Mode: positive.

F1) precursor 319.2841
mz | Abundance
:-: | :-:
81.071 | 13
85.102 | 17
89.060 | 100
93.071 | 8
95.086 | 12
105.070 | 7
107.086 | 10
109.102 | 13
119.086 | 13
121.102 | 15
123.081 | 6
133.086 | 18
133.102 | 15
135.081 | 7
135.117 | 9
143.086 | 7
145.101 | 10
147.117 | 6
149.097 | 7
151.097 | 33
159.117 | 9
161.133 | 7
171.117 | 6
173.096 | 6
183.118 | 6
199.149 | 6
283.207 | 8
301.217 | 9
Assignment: Main product ions: 151.097 C6H15O4+, 121.102 C9H13+, 119.086 C9H11+, 109.102 C8H13+, 85.102 C6H13+, 81.071 C6H9+. Best ion formula, uncertain: C18H39O4+. Eluted at 655 s.
Ranked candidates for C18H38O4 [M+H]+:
- Triethylene Glycol Monododecyl Ether, CCCCCCCCCCCCOCCOCCOCCO 0.18
- 2-[2-[2-(5-methylundecoxy)ethoxy]ethoxy]ethanol, CCCCCCC(C)CCCCOCCOCCOCCO 0.03
- not listed 0.79

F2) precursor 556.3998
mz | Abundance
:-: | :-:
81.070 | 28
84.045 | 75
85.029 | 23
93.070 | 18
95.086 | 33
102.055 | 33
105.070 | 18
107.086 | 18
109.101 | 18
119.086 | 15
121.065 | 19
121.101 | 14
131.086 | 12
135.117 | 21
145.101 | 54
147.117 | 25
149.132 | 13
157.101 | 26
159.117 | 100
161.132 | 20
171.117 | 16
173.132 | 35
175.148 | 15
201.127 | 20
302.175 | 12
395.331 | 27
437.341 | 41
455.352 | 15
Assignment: Ion C34H54NO5+, likely [M+H]+ of C34H53NO5; structure open. Eluted at 676 s.

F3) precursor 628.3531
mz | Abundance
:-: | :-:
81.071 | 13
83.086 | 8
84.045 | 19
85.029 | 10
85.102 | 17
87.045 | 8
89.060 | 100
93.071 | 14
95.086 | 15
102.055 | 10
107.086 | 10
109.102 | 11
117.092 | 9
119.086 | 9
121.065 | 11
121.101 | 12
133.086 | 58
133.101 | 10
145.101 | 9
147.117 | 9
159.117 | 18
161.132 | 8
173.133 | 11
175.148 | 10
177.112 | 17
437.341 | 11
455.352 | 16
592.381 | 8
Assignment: Likely siloxane background ion. A better scan would help confirm this. Eluted at 674 s.

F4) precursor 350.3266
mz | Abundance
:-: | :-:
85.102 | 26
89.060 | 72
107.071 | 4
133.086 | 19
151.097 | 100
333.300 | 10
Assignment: Fragments: 333.300 C19H41O4+, 151.097 C6H15O4+, 85.102 C6H13+. Tentatively 2-[2-(2-tridecoxyethoxy)ethoxy]ethanol, CCCCCCCCCCCCCOCCOCCOCCO or a related isomer (C19H40O4, [M+NH4]+). Class: Organooxygen compounds. Eluted at 655 s.
Ranked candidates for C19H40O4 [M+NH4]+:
- 2-[2-(2-tridecoxyethoxy)ethoxy]ethanol, CCCCCCCCCCCCCOCCOCCOCCO 0.57
- not listed 0.43

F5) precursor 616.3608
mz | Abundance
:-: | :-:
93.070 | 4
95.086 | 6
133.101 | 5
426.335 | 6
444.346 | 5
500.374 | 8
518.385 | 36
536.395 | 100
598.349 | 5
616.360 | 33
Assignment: Neutral losses: H3PO4 to 518.385. Low-mass fragments fit 95.086 C7H11+. Candidate ion formulas, none certain: C33H55KNO7+ (92% of fragment height). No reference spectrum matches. Eluted at 672 s.

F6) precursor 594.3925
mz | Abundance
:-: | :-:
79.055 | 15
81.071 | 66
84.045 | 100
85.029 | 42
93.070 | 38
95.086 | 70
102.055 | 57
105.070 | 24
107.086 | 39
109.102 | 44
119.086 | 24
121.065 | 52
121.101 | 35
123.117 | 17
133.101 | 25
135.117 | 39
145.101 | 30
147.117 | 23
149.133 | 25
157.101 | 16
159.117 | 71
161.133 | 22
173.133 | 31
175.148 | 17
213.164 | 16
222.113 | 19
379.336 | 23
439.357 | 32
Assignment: Low-mass fragments fit 121.065 C8H9O+, 109.102 C8H13+, 107.086 C8H11+, 102.055 C4H8NO2+, 95.086 C7H11+, 85.029 C4H5O2+, 84.045 C4H6NO+, 81.071 C6H9+. Candidate ion formulas, none certain: C33H57NO6P+ (100% of fragment height). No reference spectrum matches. Eluted at 664 s.

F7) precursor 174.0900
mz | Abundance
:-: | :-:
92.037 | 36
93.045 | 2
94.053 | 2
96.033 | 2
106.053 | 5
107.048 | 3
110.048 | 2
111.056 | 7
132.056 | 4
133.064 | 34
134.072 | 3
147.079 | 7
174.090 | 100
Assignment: Neutral losses: HCN to 147.079. Low-mass fragments fit 134.072 C7H8N3+, 132.056 C7H6N3+. No confident formula. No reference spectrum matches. Eluted at 677 s.

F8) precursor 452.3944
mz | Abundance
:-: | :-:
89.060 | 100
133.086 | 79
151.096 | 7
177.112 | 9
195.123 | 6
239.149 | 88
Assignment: Main product ions: 239.149 C10H23O6+, 151.096 C6H15O4+. Likely CCCCCCCCCCCCCCOCCOCCOCCOCCOCCO or a close isomer (C24H50O6, [M+NH4]+). Class: Organooxygen compounds. Eluted at 673 s.
Ranked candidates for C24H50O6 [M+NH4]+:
- CCCCCCCCCCCCCCOCCOCCOCCOCCOCCO 0.74
- not listed 0.26

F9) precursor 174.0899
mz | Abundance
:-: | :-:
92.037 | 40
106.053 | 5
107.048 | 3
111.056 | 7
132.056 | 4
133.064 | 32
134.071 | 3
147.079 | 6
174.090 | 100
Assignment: Neutral losses: HCN to 147.079. Low-mass fragments fit 134.071 C7H8N3+, 132.056 C7H6N3+. No confident formula. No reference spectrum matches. Eluted at 683 s.

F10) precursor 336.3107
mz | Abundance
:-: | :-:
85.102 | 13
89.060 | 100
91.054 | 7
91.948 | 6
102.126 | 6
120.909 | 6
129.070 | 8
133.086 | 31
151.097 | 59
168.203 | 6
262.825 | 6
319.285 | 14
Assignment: Neutral losses: NH3 to 319.285. Peaks explained: 319.285 C18H39O4+, 151.097 C6H15O4+, 91.054 C7H7+, 85.102 C6H13+. Likely Triethylene Glycol Monododecyl Ether, CCCCCCCCCCCCOCCOCCOCCO or a close isomer (C18H38O4, [M+NH4]+). Class: Organooxygen compounds. Eluted at 670 s.
Ranked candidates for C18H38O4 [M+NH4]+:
- Triethylene Glycol Monododecyl Ether, CCCCCCCCCCCCOCCOCCOCCO 0.70
- 2-[2-[2-(10-methylundecoxy)ethoxy]ethoxy]ethanol, CC(C)CCCCCCCCCOCCOCCOCCO 0.06
- 2-[2-[2-(3-methylundecoxy)ethoxy]ethoxy]ethanol, CCCCCCCCC(C)CCOCCOCCOCCO 0.05
- 2-[2-[2-(9-methylundecoxy)ethoxy]ethoxy]ethanol, CCC(C)CCCCCCCCOCCOCCOCCO 0.04
- 2-[2-[2-(5-methylundecoxy)ethoxy]ethoxy]ethanol, CCCCCCC(C)CCCCOCCOCCOCCO 0.03
- not listed 0.12

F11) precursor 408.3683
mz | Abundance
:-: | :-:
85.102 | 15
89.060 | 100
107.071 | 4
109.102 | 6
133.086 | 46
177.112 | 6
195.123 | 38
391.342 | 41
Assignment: Assigned ions: 391.342 C22H47O5+, 195.123 C8H19O5+, 109.102 C8H13+, 107.071 C4H11O3+, 85.102 C6H13+. Tentatively 2-[2-[2-(2-tetradecoxyethoxy)ethoxy]ethoxy]ethanol, CCCCCCCCCCCCCCOCCOCCOCCOCCO or a related isomer (C22H46O5, [M+NH4]+). Class: Organooxygen compounds. Eluted at 680 s.
Ranked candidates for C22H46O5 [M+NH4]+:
- 2-[2-[2-(2-tetradecoxyethoxy)ethoxy]ethoxy]ethanol, CCCCCCCCCCCCCCOCCOCCOCCOCCO 0.68
- not listed 0.32

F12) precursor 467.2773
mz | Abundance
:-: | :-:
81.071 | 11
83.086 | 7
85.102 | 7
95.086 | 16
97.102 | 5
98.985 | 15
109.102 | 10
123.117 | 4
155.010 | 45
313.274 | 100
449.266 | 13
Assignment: Peaks explained: 313.274 C19H37O3+, 155.010 C3H8O5P+, 109.102 C8H13+, 98.985 H4O4P+, 95.086 C7H11+, 81.071 C6H9+. Best ion formula, uncertain: C22H44O8P+. Class: Glycerophospholipids. Eluted at 656 s.

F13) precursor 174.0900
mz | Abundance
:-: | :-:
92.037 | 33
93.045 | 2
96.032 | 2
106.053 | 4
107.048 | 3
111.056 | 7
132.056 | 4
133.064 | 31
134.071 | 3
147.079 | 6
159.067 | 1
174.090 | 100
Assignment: Neutral losses: HCN to 147.079. Low-mass fragments fit 134.071 C7H8N3+, 132.056 C7H6N3+. No confident formula. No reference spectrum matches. Eluted at 666 s.

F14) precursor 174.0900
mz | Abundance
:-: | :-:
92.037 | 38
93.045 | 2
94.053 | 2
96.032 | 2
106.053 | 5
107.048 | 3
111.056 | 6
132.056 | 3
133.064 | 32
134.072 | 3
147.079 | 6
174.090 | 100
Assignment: Neutral losses: HCN to 147.079. Low-mass fragments fit 134.072 C7H8N3+, 132.056 C7H6N3+. No confident formula. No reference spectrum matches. Eluted at 671 s.

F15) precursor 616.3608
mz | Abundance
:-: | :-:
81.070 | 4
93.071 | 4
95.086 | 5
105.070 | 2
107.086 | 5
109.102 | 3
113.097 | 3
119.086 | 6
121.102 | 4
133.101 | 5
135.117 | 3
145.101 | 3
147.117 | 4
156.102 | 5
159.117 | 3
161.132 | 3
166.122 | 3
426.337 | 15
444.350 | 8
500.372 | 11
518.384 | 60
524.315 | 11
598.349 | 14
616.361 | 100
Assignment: Neutral losses: H3PO4 to 518.384. Candidate ion formulas, none certain: C31H55NO9P+ (90% of fragment height). If right, neutral C31H54NO9P, [M+H]+. Assuming C31H55NO9P+: main product ions: 524.315 C28H47NO6P+, 518.384 C31H52NO5+, 444.350 C28H46NO3+, 426.337 C28H44NO2+, 119.086 C9H11+, 95.086 C7H11+. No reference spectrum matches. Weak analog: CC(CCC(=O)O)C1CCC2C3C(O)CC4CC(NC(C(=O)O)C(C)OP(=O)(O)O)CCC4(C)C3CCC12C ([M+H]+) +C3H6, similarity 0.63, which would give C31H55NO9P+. Eluted at 667 s.

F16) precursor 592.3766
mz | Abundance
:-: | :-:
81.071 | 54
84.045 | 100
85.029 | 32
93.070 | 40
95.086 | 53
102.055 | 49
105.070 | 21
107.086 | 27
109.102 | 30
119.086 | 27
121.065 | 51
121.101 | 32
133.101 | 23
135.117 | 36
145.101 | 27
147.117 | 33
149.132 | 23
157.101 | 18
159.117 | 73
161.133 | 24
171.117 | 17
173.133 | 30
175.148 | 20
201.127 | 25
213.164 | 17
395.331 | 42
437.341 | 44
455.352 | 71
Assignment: Low-mass fragments fit 135.117 C10H15+, 121.101 C9H13+, 121.065 C8H9O+, 102.055 C4H8NO2+, 95.086 C7H11+, 93.070 C7H9+, 84.045 C4H6NO+, 81.071 C6H9+. No confident formula. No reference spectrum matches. Eluted at 665 s.

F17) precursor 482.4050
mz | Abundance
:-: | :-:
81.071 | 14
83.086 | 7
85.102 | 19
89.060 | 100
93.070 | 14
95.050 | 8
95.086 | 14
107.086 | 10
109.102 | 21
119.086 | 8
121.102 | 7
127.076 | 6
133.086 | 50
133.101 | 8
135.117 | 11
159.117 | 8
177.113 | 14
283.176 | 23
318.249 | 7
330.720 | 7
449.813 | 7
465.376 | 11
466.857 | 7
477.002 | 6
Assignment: Fragment formulas: 283.176 C12H27O7+, 109.102 C8H13+, 95.086 C7H11+, 93.070 C7H9+, 85.102 C6H13+, 81.071 C6H9+. Ion C25H56NO7+, likely [M+NH4]+ of C25H52O7; structure open. Eluted at 666 s.
Ranked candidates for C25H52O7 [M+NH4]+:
- CCCCCCCCCCCCCOCCOCCOCCOCCOCCOCCO 0.13
- CCCCCCCCCCCC(C)OCCOCCOCCOCCOCCOCCO (in silico) 0.07
- not listed 0.80

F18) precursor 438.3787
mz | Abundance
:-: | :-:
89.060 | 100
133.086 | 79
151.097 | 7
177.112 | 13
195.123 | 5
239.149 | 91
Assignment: Assigned ions: 239.149 C10H23O6+, 151.097 C6H15O4+. Ion C23H52NO6+, likely [M+NH4]+ of C23H48O6; structure open. Class: Organooxygen compounds. Eluted at 662 s.
Ranked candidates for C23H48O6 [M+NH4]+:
- 2-[2-[2-[2-(2-tridecoxyethoxy)ethoxy]ethoxy]ethoxy]ethanol, CCCCCCCCCCCCCOCCOCCOCCOCCOCCO 0.20
- CCCCCCCCCCCC(C)OCCOCCOCCOCCOCCO (in silico) 0.11
- not listed 0.69

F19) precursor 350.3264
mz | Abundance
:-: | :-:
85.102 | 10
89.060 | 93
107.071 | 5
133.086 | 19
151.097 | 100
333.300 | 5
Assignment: Tentatively 2-[2-(2-tridecoxyethoxy)ethoxy]ethanol, CCCCCCCCCCCCCOCCOCCOCCO or a related isomer (C19H40O4, [M+NH4]+). Class: Organooxygen compounds. Eluted at 661 s.
Ranked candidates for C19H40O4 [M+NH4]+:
- 2-[2-(2-tridecoxyethoxy)ethoxy]ethanol, CCCCCCCCCCCCCOCCOCCOCCO 0.50
- 2-[2-(2-tridecan-2-yloxyethoxy)ethoxy]ethanol, CCCCCCCCCCCC(C)OCCOCCOCCO 0.09
- not listed 0.41

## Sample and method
Source given for the study: environmental samples
Mass spectrometer: Q Exactive
Preparation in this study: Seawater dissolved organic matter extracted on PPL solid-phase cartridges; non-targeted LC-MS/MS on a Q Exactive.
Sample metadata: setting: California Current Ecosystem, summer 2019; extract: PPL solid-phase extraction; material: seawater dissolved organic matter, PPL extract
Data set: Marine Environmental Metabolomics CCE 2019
